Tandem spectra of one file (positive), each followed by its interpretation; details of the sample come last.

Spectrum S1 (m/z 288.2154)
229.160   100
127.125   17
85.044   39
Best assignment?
Ion formula probably C15H30NO4+. A better scan would help confirm this. Some main peaks are unassigned, so the spectrum may be mixed. RT = 10.5 min

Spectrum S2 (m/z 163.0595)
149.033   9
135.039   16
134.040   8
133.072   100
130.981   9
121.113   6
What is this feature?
Ion formula probably C6H11O5+. A better scan would help confirm this. Some main peaks are unassigned, so the spectrum may be mixed. RT = 10.5 min

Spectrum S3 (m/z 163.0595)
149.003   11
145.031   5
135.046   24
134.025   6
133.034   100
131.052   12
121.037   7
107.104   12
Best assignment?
Ion formula probably C6H11O5+. A better scan would help confirm this. Some main peaks are unassigned, so the spectrum may be mixed. RT = 10.5 min

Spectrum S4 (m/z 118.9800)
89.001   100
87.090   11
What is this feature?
Reads as inorganic or metal-containing ion. A better scan would help confirm this. RT = 10.5 min

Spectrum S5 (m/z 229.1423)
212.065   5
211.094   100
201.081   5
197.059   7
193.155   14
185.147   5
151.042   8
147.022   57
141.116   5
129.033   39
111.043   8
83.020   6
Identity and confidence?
Ion formula probably C12H21O4+. A better scan would help confirm this. Some main peaks are unassigned, so the spectrum may be mixed. RT = 10.5 min

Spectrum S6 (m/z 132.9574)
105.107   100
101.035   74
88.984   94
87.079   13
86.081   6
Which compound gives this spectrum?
Reads as inorganic or metal-containing ion. A better scan would help confirm this. RT = 10.5 min

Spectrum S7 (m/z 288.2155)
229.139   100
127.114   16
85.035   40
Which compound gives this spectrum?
Ion formula probably C15H30NO4+. A better scan would help confirm this. Some main peaks are unassigned, so the spectrum may be mixed. RT = 10.5 min

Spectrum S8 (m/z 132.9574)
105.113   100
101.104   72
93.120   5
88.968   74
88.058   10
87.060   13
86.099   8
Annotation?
Reads as inorganic or metal-containing ion. A better scan would help confirm this. RT = 10.5 min

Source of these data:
Organism: Homo sapiens
MS platform: LTQ Orbitrap Velos (Thermo Scientific)
This injection: material: maternal plasma
Dataset: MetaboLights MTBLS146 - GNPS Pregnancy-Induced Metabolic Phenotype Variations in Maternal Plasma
Tags: Homo sapiens
Repository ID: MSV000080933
